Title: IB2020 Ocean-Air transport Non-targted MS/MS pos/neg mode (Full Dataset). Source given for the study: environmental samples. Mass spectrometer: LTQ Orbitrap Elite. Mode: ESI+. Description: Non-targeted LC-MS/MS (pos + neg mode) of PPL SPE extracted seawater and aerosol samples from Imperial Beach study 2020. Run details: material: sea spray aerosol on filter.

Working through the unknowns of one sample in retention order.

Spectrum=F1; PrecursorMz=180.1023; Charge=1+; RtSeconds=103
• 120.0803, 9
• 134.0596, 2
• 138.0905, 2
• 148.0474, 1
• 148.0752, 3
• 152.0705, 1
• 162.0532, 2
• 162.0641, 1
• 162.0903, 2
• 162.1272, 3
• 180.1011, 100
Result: Precursor loses C2H4 to 152.0705, CH4O to 148.0752, C2H6O to 134.0596, C2H4O2 to 120.0803. Low-mass fragments fit 162.0903 C10H12NO+, 138.0905 C8H12NO+, 120.0803 C8H10N+. Possible markers: 120.0803 (phenylalanine immonium).

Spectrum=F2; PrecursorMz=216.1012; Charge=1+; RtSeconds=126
• 107.0486, 2 C7H7O+
• 110.0595, 3 C6H8NO+
• 121.0648, 1 C8H9O+ loss of C5H5NO
• 130.0609, 1
• 138.0915, 1
• 166.0857, 1 C9H12NO2+ loss of C4H2
• 184.0968, 1
• 188.0701, 1 C11H10NO2+ loss of C2H4
• 198.0542, 4
• 198.0908, 1 C13H12NO+ loss of H2O
• 201.0770, 2 C12H11NO2+•
• 216.0999, 100 C13H14NO2+ precursor
Result: Ion formula C13H14NO2+; adduct and structure open.

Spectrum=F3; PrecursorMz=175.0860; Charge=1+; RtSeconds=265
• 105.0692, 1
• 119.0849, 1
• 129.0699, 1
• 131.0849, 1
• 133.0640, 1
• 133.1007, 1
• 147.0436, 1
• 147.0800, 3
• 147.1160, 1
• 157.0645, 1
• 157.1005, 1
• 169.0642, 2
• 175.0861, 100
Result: Ion formula C10H11N2O+; adduct and structure open.

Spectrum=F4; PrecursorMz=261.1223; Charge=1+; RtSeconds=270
• 113.1069, 5 C6H13N2+
• 137.0594, 5 C8H9O2+
• 149.0227, 100 C8H5O3+
• 149.0960, 7 C10H13O+
• 155.0698, 5 C8H11O3+
• 173.0594, 6 C11H9O2+ loss of C3H8N2O
• 187.0748, 7 C12H11O2+ loss of C2H6N2O
• 187.1120, 5
• 197.0962, 6
• 201.0531, 11 C12H9O3+ loss of C2H8N2
• 201.0896, 15 C13H13O2+ loss of CH4N2O
• 202.0852, 12 C12H12NO2+ loss of C2H5NO
• 203.0688, 9 C12H11O3+ loss of C2H6N2
• 203.1065, 6 C13H15O2+ loss of CH2N2O
• 215.0683, 10
• 215.1043, 17
• 215.1429, 5
• 217.0856, 6 C13H13O3+ loss of CH4N2
• 219.0636, 11
• 219.0988, 13
• 229.0498, 5
• 229.1326, 5
• 230.0814, 7
• 233.0790, 14
• 233.1143, 12
• 243.0646, 16
• 243.0987, 32
• 243.1388, 9
Result: Ion formula probably C14H17N2O3+.

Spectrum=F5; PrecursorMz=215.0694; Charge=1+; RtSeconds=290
• 121.0279, 49 C7H5O2+ loss of C6H6O
• 215.0695, 100 C13H11O3+ precursor
Result: C13H11O3+; most likely C13H10O3 as [M+H]+. No structure assigned.
Chance of each structure for C13H10O3 [M+H]+: Phenyl salicylate, O=C(Oc1ccccc1)c1ccccc1O: 22%; 4,4'-Dihydroxybenzophenone, O=C(c1ccc(O)cc1)c1ccc(O)cc1: 4%; Diphenyl carbonate, O=C(Oc1ccccc1)Oc1ccccc1: 3%; not listed: 71%

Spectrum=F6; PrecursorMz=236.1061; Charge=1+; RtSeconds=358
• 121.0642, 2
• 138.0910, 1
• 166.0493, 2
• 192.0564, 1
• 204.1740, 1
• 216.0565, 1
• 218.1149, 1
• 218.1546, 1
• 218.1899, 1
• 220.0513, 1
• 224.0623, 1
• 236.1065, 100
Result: No annotation.

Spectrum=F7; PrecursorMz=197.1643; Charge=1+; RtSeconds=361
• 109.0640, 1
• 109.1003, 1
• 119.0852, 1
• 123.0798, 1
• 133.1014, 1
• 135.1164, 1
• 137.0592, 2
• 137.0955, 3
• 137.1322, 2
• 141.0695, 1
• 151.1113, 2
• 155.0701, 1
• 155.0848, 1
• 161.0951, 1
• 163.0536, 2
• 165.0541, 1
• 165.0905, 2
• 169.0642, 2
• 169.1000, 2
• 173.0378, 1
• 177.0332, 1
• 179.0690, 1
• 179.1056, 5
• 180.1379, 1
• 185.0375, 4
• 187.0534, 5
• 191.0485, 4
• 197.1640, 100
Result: Ion formula C11H21N2O+; adduct and structure open. This scan alone may not settle the call.

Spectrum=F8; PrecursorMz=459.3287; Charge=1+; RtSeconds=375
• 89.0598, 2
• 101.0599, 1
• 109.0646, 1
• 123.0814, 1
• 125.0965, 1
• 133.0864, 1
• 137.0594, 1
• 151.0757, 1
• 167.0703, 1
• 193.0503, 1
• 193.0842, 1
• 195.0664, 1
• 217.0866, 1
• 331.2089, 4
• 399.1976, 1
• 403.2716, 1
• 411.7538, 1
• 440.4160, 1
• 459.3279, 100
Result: Low-mass fragments fit 137.0594 C8H9O2+, 109.0646 C7H9O+, 89.0598 C4H9O2+. Possible markers: 89.0598 (polyethylene glycol unit).

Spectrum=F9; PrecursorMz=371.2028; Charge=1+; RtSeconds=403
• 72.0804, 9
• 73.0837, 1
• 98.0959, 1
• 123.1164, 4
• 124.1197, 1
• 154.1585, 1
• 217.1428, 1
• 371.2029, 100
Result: Low-mass fragments fit 154.1585 C10H20N+, 123.1164 C9H15+, 98.0959 C6H12N+, 72.0804 C4H10N+.

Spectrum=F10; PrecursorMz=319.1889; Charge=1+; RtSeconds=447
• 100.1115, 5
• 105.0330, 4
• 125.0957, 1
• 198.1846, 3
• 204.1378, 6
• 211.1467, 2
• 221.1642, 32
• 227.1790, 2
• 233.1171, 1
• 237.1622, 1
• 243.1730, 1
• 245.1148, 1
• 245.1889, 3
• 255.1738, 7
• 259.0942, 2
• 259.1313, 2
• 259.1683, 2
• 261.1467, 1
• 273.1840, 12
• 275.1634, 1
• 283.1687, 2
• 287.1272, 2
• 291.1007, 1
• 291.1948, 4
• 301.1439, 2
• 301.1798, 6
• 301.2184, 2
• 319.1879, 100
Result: C19H27O4+; most likely C19H26O4 as [M+H]+. No structure assigned.

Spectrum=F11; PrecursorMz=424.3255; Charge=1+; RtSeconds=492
• 57.0342, 5 C3H5O+
• 59.0468, 22
• 59.0498, 63 C3H7O+
• 81.0700, 4
• 85.0647, 5 C5H9O+
• 87.0437, 4
• 97.0648, 7 C6H9O+
• 99.0801, 13 C6H11O+
• 101.0595, 5 C5H9O2+
• 101.0960, 5 C6H13O+
• 115.0748, 31 C6H11O2+
• 117.0544, 13 C5H9O3+
• 117.0906, 100 C6H13O2+
• 131.0697, 6 C6H11O3+
• 135.1015, 4 C6H15O3+
• 137.0596, 4 C8H9O2+
• 157.1224, 6 C9H17O2+
• 175.0961, 7 C8H15O4+
• 175.1326, 25 C9H19O3+
• 191.1057, 3
• 233.1739, 8 C12H25O4+
• 251.1248, 5
• 252.1294, 6
• 320.1904, 4
• 342.1826, 12
• 361.1996, 4
• 406.1941, 4
• 424.3253, 5 C21H46NO7+ precursor
Result: [M+NH4]+ of C21H42O7; best candidate, uncertain: C=CCOCC(C)OCC(C)OCC(C)OCC(C)OCC(C)OCC(C)O. Likely class: Organooxygen compounds. This scan alone may not settle the call.
Chance of each structure for C21H42O7 [M+NH4]+: C=CCOCC(C)OCC(C)OCC(C)OCC(C)OCC(C)OCC(C)O: 52%; C=CCOC(C)COC(C)COC(C)COC(C)COC(C)COC(C)CO (in silico): 3%; not listed: 45%

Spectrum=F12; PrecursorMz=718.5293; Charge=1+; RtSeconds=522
• 57.0337, 5 C3H5O+
• 59.0494, 81 C3H7O+
• 73.0280, 5 C3H5O2+
• 83.0850, 4
• 87.0431, 4 C4H7O2+
• 89.0592, 3
• 99.0797, 8 C6H11O+
• 101.0592, 15 C5H9O2+
• 101.0950, 5 C6H13O+
• 103.0748, 100 C5H11O2+
• 115.0748, 18 C6H11O2+
• 117.0905, 70 C6H13O2+
• 121.0853, 4
• 143.1055, 3
• 157.1212, 4
• 161.1165, 31 C8H17O3+
• 175.1322, 15 C9H19O3+
• 219.1574, 9 C11H23O4+
• 233.1730, 4
Result: C35H76NO13+; most likely C35H72O13 as [M+NH4]+. No structure assigned. Likely class: Organooxygen compounds.

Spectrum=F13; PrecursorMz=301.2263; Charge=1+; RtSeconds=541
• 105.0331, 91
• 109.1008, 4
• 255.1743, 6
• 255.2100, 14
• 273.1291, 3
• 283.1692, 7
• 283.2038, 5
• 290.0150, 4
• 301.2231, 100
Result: Ranked ion formulas (unconfirmed): C19H29N2O+ (score 0.48, explains 51%).

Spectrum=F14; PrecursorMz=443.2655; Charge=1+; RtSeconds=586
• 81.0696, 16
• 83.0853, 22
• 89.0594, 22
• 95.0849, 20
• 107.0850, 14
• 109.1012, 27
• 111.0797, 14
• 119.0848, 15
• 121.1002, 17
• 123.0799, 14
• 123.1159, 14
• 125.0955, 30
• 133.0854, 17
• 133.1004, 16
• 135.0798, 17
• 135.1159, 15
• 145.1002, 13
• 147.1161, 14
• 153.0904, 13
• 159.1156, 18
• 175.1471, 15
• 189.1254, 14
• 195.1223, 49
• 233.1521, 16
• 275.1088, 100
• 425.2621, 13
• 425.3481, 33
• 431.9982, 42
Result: Low-mass fragments fit 153.0904 C9H13O2+, 147.1161 C11H15+, 145.1002 C11H13+, 135.1159 C10H15+, 135.0798 C9H11O+, 133.1004 C10H13+, 133.0854 C6H13O3+, 125.0955 C8H13O+, 123.0799 C8H11O+, 119.0848 C9H11+, 111.0797 C7H11O+, 109.1012 C8H13+, 107.0850 C8H11+, 95.0849 C7H11+, 89.0594 C4H9O2+, 83.0853 C6H11+, 81.0696 C6H9+. Possible markers: 133.0854 (polyethylene glycol unit), 89.0594 (polyethylene glycol unit).

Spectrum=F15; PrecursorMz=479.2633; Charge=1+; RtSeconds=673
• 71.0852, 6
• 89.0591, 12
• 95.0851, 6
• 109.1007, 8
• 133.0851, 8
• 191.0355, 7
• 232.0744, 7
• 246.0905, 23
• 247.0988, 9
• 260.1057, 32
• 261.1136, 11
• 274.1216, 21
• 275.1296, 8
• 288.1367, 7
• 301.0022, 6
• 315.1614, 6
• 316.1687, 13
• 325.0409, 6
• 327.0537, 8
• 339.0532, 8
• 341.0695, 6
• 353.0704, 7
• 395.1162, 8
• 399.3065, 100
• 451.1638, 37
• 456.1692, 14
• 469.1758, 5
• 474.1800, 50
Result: Precursor loses SO3 to 399.3065. Low-mass fragments fit 133.0851 C6H13O3+, 109.1007 C8H13+, 95.0851 C7H11+, 89.0591 C4H9O2+, 71.0852 C5H11+.

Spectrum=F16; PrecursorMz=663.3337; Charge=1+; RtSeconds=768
• 51.0517, 2
• 64.9238, 2
• 67.0779, 2
• 69.0872, 2
• 104.0245, 2
• 123.0860, 2
• 124.1088, 3
• 426.3148, 2
• 431.6694, 3
• 439.2014, 5 C16H31N4O10+
• 446.1306, 2
• 495.2638, 27 C20H39N4O10+
• 532.2432, 3 C30H34N3O6+
• 543.3790, 5
• 551.3251, 10
• 570.4741, 3
• 663.3290, 100 C31H47N6O10+ precursor
Result: Ion formula probably C31H47N6O10+. The call may need more than this one scan.
Chance of each structure for C31H46N6O10 [M+H]+: CC(NC(=O)C1CCCN1C(=O)C(NC(=O)C(Cc1ccccc1)NC(=O)C(N)CCC(=O)O)C(C)O)C(=O)NC(C(=O)O)C(C)C (in silico): 10%; not listed: 90%

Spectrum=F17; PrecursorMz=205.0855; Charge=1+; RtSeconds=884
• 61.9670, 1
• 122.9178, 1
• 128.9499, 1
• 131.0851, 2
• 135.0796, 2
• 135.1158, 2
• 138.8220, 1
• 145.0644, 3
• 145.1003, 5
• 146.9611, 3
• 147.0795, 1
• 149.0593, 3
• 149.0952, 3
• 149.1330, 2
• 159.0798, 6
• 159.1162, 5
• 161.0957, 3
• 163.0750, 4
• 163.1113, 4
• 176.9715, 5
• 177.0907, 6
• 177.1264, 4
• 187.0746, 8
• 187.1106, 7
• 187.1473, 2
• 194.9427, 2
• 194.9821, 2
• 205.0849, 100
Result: Ion formula C12H13O3+; adduct and structure open.

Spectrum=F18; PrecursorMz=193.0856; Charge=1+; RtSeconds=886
• 105.0700, 2 C8H9+ loss of C3H4O3
• 109.0653, 2 C7H9O+ loss of C4H4O2
• 119.0853, 3 C9H11+ loss of C2H2O3
• 123.0438, 3 C7H7O2+ loss of C4H6O
• 123.0806, 3 C8H11O+ loss of C3H2O2
• 133.0283, 6 C8H5O2+ loss of C3H8O
• 133.0647, 4 C9H9O+ loss of C2H4O2
• 133.1005, 6
• 135.0800, 3 C9H11O+ loss of C2H2O2
• 137.0597, 3 C8H9O2+ loss of C3H4O
• 137.0971, 2
• 147.0443, 3 C9H7O2+ loss of C2H6O
• 147.0798, 8 C10H11O+ loss of CH2O2
• 147.1165, 9
• 149.0236, 3 C8H5O3+ loss of C3H8
• 149.0589, 2 C9H9O2+ loss of C2H4O
• 149.0953, 2 C10H13O+ loss of CO2
• 151.0756, 7 C9H11O2+ loss of C2H2O
• 151.1121, 4
• 157.1020, 3
• 161.0604, 3
• 165.0549, 4 C9H9O3+ loss of C2H4
• 165.0906, 9 C10H13O2+ loss of CO
• 165.1271, 4
• 175.0384, 6
• 175.0748, 16 C11H11O2+ loss of H2O
• 175.1106, 9
• 193.0855, 100 C11H13O3+ precursor
Result: C11H13O3+; most likely C11H12O3 as [M+H]+. No structure assigned.

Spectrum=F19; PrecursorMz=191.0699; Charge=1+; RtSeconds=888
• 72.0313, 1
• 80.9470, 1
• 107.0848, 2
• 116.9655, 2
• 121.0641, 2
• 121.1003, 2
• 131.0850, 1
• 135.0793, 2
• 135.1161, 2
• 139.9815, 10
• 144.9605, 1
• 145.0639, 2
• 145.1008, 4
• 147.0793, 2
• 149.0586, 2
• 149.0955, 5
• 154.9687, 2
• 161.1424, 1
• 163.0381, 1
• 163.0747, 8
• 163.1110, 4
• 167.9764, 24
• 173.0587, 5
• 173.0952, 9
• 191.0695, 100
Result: Ion formula C11H11O3+; adduct and structure open. May be an in-source fragment.

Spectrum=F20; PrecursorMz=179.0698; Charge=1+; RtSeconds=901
• 95.0485, 1
• 95.0849, 1 C7H11+ loss of C3O3
• 105.0691, 3 C8H9+ loss of C2H2O3
• 107.0849, 2 C8H11+ loss of C2O3
• 109.0641, 2 C7H9O+ loss of C3H2O2
• 109.1006, 1
• 119.0483, 4 C8H7O+ loss of C2H4O2
• 119.0853, 3
• 120.0879, 1
• 121.0636, 1 C8H9O+ loss of C2H2O2
• 123.0428, 2 C7H7O2+ loss of C3H4O
• 123.0794, 2 C8H11O+ loss of C2O2
• 123.1167, 1
• 133.0644, 7 C9H9O+ loss of CH2O2
• 133.1005, 5
• 135.0795, 2 C9H11O+ loss of CO2
• 137.0592, 5 C8H9O2+ loss of C2H2O
• 137.0818, 9
• 137.0953, 5
• 147.0436, 22 C9H7O2+ loss of CH4O
• 151.0380, 2 C8H7O3+ loss of C2H4
• 151.0748, 9 C9H11O2+ loss of CO
• 151.1113, 6
• 155.9736, 2
• 161.0593, 24 C10H9O2+ loss of H2O
• 161.0955, 6
• 161.1315, 2
• 179.0692, 100 C10H11O3+ precursor
Result: Likely Coniferyl aldehyde, COc1cc(C=CC=O)ccc1O or a close isomer (C10H10O3, [M+H]+).
Chance of each structure for C10H10O3 [M+H]+: Coniferyl aldehyde, COc1cc(C=CC=O)ccc1O: 42%; 3-(3-hydroxy-4-methoxyphenyl)prop-2-enal, COc1ccc(C=CC=O)cc1O: 7%; not listed: 51%
